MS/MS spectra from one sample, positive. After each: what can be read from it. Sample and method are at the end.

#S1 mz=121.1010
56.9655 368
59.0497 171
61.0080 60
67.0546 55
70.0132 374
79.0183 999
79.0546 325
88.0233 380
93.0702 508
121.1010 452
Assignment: Ion formula C9H13+; adduct and structure open. A better scan would help confirm this. Much of the strong signal is not assigned to this ion. Observed at 8.3 min.

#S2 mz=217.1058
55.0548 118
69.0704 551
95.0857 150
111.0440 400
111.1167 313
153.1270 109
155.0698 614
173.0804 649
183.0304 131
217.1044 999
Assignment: Mass differences fit C6H10O5 to 55.0548. Tentative formulas, best first: C10H17O5+ (score 0.82, explains 86%). Assuming C10H17O5+: fragment formulas: 173.0804 C8H13O4+, 155.0698 C8H11O3+, 111.1167 C8H15+, 111.0440 C6H7O2+, 95.0857 C7H11+, 69.0704 C5H9+, 55.0548 C4H7+. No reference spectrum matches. Observed at 8.3 min.

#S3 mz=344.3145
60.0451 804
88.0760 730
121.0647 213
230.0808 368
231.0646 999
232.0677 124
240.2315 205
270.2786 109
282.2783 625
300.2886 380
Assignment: Ion formula C20H42NO3+; adduct and structure open. Estimated probability 0.98. Observed at 8.5 min.
Peak formulas, by exact mass: 300.2886 = C18H38NO2+; 282.2783 = C18H36NO+; 270.2786 = C17H36NO+; 240.2315 = C15H30NO+; 121.0647 = C8H9O+; 88.0760 = C4H10NO+; 60.0451 = C2H6NO+
Possible structures for C20H41NO3 [M+H]+ (probability): 4-(hydroxymethyl)-2-methyl-6-tetradecyl-1,3-oxazinan-5-ol, CCCCCCCCCCCCCCC1OC(C)NC(CO)C1O 0.39; something else 0.61

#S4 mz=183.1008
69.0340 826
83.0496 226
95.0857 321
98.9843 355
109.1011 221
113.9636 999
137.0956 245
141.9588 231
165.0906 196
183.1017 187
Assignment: Ion C10H15O3+, likely [M+H]+ of C10H14O3; structure open. Estimated probability 0.75. Observed at 8.2 min.
Peak formulas, by exact mass: 183.1017 = C10H15O3+ precursor; 165.0906 = C10H13O2+; 137.0956 = C9H13O+; 109.1011 = C8H13+; 95.0857 = C7H11+; 83.0496 = C5H7O+; 69.0340 = C4H5O+

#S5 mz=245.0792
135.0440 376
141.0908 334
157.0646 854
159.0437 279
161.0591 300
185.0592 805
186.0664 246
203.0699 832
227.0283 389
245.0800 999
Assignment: Ion formula probably C14H13O4+. Estimated probability 0.88. Observed at 8.3 min.
Peak formulas, by exact mass: 245.0800 = C14H13O4+ precursor; 203.0699 = C12H11O3+; 186.0664 = C12H10O2+•; 185.0592 = C12H9O2+; 161.0591 = C10H9O2+; 159.0437 = C10H7O2+; 157.0646 = C11H9O+; 135.0440 = C8H7O2+

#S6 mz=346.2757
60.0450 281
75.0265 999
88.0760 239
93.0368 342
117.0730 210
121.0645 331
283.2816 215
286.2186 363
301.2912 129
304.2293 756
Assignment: Ion formula probably C19H40NO2S+. Estimated probability 0.51. Observed at 8.3 min.
Peak formulas, by exact mass: 304.2293 = C16H34NO2S+; 286.2186 = C16H32NOS+; 121.0645 = C8H9O+; 117.0730 = C6H13S+; 93.0368 = C3H9OS+; 88.0760 = C4H10NO+; 75.0265 = C3H7S+; 60.0450 = C2H6NO+

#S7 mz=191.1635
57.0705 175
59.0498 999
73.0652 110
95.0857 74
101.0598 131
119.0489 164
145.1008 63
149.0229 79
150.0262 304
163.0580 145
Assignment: Ion formula probably C10H23O3+. Estimated probability 0.52. Observed at 8.4 min.
Peak formulas, by exact mass: 101.0598 = C5H9O2+; 95.0857 = C7H11+; 73.0652 = C4H9O+; 59.0498 = C3H7O+; 57.0705 = C4H9+
Possible structures for C10H22O3 [M+H]+ (probability): 1-(1-butoxypropan-2-yloxy)propan-2-ol, CCCCOCC(C)OCC(C)O 0.26; something else 0.74

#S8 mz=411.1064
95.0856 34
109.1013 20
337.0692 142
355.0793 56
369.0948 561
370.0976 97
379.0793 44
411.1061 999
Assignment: Ion C22H19O8+, likely [M+H]+ of C22H18O8; structure open. Observed at 8.3 min.

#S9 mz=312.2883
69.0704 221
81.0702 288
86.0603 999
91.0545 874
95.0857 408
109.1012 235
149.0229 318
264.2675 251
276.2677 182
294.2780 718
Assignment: Tentatively the lipid SPB 19:2;O2 (C19H37NO2, [M+H]+). Estimated probability 0.87. Observed at 8.2 min.
Peak formulas, by exact mass: 294.2780 = C19H36NO+; 276.2677 = C19H34N+; 264.2675 = C18H34N+; 109.1012 = C8H13+; 95.0857 = C7H11+; 91.0545 = C7H7+; 86.0603 = C4H8NO+; 81.0702 = C6H9+; 69.0704 = C5H9+

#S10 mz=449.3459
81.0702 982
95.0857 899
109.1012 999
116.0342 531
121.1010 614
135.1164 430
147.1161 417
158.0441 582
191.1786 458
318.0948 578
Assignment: Ion formula probably C24H49O7+. Estimated probability 0.65. Observed at 8.4 min.
Peak formulas, by exact mass: 191.1786 = C14H23+; 147.1161 = C11H15+; 135.1164 = C10H15+; 121.1010 = C9H13+; 109.1012 = C8H13+; 95.0857 = C7H11+; 81.0702 = C6H9+

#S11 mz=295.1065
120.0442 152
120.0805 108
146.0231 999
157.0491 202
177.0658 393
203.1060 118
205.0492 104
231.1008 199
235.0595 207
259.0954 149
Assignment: Likely cyclopenin, CN1C(=O)c2ccccc2N=C(O)C12OC2c1ccccc1 (C17H14N2O3, [M+H]+). Estimated probability 0.72. Observed at 8.3 min.
Peak formulas, by exact mass: 177.0658 = C9H9N2O2+; 120.0805 = C8H10N+; 120.0442 = C7H6NO+
Possible structures for C17H14N2O3 [M+H]+ (probability): cyclopenin, CN1C(=O)c2ccccc2N=C(O)C12OC2c1ccccc1 0.72; something else 0.28

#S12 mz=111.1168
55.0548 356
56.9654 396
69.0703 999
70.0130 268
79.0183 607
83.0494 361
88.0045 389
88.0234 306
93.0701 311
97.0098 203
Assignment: Ion formula C8H15+; adduct and structure open. A better scan would help confirm this. Observed at 8.3 min.

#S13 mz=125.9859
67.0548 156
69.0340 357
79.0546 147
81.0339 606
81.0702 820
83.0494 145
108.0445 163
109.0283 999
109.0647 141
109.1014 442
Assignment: Formula: undetermined. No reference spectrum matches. Observed at 8.4 min.

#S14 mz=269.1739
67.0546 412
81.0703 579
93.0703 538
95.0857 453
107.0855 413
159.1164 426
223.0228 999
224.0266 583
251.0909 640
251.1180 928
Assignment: Ion formula probably C15H25O4+. Estimated probability 0.89. Observed at 8.2 min.
Peak formulas, by exact mass: 159.1164 = C12H15+; 107.0855 = C8H11+; 95.0857 = C7H11+; 93.0703 = C7H9+; 81.0703 = C6H9+; 67.0546 = C5H7+

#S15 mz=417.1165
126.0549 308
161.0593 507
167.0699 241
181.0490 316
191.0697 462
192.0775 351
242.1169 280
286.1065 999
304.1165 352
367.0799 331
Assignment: Ion formula C21H21O9+; adduct and structure open. Estimated probability 1.00. Observed at 8.2 min.
Peak formulas, by exact mass: 367.0799 = C20H15O7+; 192.0775 = C11H12O3+•; 191.0697 = C11H11O3+; 181.0490 = C9H9O4+; 167.0699 = C9H11O3+; 161.0593 = C10H9O2+

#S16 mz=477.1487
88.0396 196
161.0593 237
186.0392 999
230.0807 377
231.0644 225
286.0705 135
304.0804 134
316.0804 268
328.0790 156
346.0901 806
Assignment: Tentative formulas, best first: C22H25N2O10+ (score 0.66, explains 96%). The first would be C22H24N2O10 as [M+H]+. Assuming C22H25N2O10+: main product ions: 316.0804 C16H14NO6+, 304.0804 C15H14NO6+, 286.0705 C15H12NO5+, 231.0644 C13H11O4+, 230.0807 C13H12NO3+, 186.0392 C7H8NO5+, 161.0593 C10H9O2+, 88.0396 C3H6NO2+. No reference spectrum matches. Observed at 8.4 min.

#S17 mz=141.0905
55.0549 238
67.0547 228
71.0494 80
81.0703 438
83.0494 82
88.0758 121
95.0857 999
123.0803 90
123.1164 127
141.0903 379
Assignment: Ion C8H13O2+, likely [M+H]+ of C8H12O2; structure open. Estimated probability 0.85. Observed at 8.3 min.
Peak formulas, by exact mass: 141.0903 = C8H13O2+ precursor; 123.0803 = C8H11O+; 95.0857 = C7H11+; 83.0494 = C5H7O+; 81.0703 = C6H9+; 71.0494 = C4H7O+; 67.0547 = C5H7+; 55.0549 = C4H7+

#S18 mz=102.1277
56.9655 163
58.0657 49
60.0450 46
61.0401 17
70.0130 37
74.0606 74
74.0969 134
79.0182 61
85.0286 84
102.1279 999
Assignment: Ion formula probably C6H16N+. Observed at 8.2 min.

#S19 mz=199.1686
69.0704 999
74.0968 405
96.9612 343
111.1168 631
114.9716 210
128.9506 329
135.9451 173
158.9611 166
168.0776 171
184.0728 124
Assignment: Ion C12H23O2+, likely [M+H]+ of C12H22O2; structure open. Estimated probability 0.86. Observed at 8.4 min.
Peak formulas, by exact mass: 111.1168 = C8H15+; 69.0704 = C5H9+

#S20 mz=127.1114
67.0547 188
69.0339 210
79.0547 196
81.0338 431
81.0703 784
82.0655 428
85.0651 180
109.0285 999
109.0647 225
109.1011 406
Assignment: Ion C8H15O+, likely [M+H]+ of C8H14O; structure open. Observed at 8.3 min.

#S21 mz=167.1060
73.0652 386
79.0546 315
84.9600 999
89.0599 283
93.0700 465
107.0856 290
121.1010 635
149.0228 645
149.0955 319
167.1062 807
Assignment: Ion C10H15O2+, likely [M+H]+ of C10H14O2; structure open. Estimated probability 0.80. Observed at 8.3 min.
Peak formulas, by exact mass: 167.1062 = C10H15O2+ precursor; 149.0955 = C10H13O+; 121.1010 = C9H13+; 107.0856 = C8H11+; 93.0700 = C7H9+; 79.0546 = C6H7+; 73.0652 = C4H9O+
Possible structures for C10H14O2 [M+H]+ (probability): C=C(C)C1CC(=O)C2(C)OC2C1 0.35; Nepetalactone, CC1=COC(=O)C2C(C)CCC12 0.11; Wine lactone, CC1=CC2OC(=O)C(C)C2CC1 0.07; something else 0.47

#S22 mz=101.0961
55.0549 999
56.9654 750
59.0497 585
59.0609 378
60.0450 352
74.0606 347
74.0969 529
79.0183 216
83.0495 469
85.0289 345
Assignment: Ion formula probably C6H13O+. A better scan would help confirm this. Much of the strong signal is not assigned to this ion. Observed at 8.4 min.

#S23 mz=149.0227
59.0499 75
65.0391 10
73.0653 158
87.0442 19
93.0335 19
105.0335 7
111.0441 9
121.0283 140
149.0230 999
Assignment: Ion formula C8H5O3+; adduct and structure open. Observed at 8.4 min.

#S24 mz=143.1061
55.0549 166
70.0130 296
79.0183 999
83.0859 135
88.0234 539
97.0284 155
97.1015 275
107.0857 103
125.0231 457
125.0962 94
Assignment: Ion C8H15O2+, likely [M+H]+ of C8H14O2; structure open. Much of the strong signal is not assigned to this ion. Observed at 8.5 min.

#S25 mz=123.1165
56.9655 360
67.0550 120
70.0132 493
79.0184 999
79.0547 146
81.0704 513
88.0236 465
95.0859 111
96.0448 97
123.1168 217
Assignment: Ion formula probably C9H15+. Much of the strong signal is not assigned to this ion. Observed at 8.2 min.

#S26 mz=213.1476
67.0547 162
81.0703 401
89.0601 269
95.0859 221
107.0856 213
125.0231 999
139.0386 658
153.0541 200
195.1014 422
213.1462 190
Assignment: Ion formula C12H21O3+; adduct and structure open. Much of the strong signal is not assigned to this ion. Observed at 8.4 min.

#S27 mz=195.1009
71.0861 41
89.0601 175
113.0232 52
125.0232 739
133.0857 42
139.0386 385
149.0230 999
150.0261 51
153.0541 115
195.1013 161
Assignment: Ion formula C11H15O3+; adduct and structure open. Estimated probability 1.00. Observed at 8.3 min.
Peak formulas, by exact mass: 195.1013 = C11H15O3+ precursor; 153.0541 = C8H9O3+; 139.0386 = C7H7O3+; 125.0232 = C6H5O3+; 113.0232 = C5H5O3+; 71.0861 = C5H11+

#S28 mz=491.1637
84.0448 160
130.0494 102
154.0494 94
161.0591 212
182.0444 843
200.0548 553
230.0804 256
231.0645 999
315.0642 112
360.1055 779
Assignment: Tentative formulas, best first: C23H27N2O10+ (score 0.58, explains 94%). Assuming C23H27N2O10+: peaks explained: 315.0642 C20H11O4+, 231.0645 C13H11O4+, 230.0804 C13H12NO3+, 200.0548 C8H10NO5+, 182.0444 C8H8NO4+, 161.0591 C10H9O2+, 154.0494 C7H8NO3+, 130.0494 C5H8NO3+, 84.0448 C4H6NO+. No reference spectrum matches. Observed at 8.4 min.

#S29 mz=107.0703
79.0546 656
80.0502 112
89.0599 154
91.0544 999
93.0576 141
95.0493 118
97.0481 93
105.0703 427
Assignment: Ion formula C4H11O3+; adduct and structure open. A better scan would help confirm this. Observed at 8.4 min.

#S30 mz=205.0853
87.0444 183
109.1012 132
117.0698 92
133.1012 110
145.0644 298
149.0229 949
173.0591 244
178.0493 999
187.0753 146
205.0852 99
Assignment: Ion formula probably C12H13O3+. Estimated probability 0.86. Observed at 8.2 min.
Peak formulas, by exact mass: 205.0852 = C12H13O3+ precursor; 187.0753 = C12H11O2+; 173.0591 = C11H9O2+; 149.0229 = C8H5O3+; 145.0644 = C10H9O+; 133.1012 = C10H13+; 117.0698 = C9H9+; 87.0444 = C4H7O2+
Possible structures (probability): Monobutyl phthalate, CCCCOC(=O)c1ccccc1C(=O)O as [M+H-H2O]+ 0.07; COC12C(=O)C=CC1C1C=C(C)C(=O)C12 as [M+H]+ 0.05; Diethyl phthalate, CCOC(=O)c1ccccc1C(=O)OCC as [M+H-H2O]+ 0.03; something else 0.85

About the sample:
The study covers: Bacteria, Fungi
Mass spectrometer: Q Exactive Plus
Study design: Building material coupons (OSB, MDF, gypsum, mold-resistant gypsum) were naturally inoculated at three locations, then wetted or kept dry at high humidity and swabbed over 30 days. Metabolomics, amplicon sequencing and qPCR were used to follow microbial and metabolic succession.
Material: building material coupon swab
Setting: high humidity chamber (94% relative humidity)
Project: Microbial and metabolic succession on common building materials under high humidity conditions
